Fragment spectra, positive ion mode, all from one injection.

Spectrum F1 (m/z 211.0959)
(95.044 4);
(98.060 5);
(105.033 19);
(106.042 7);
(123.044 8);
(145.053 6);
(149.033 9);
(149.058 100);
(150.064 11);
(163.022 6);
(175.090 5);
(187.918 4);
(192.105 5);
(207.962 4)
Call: Ion formula probably C11H15O4+. This scan alone may not settle the call. RT 775 s.

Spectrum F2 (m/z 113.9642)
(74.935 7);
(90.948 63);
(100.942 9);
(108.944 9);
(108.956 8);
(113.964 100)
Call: Probably not a sample metabolite as such: iron adduct ion, FeC2H4NO+. This scan alone may not settle the call. RT 776 s.

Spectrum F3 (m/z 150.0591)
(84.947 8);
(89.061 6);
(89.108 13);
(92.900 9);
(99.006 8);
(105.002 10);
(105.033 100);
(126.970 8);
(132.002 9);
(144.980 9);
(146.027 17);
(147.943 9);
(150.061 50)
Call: Losses from the precursor: C2H7N to 105.002. RT 777 s.

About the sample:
Organism or sample type: Homo sapiens
Mass spectrometer: maXis
Sample metadata: material: feces
Dataset: Danone fermentation study
Tags: fecal, fermentation, fermented foods
MassIVE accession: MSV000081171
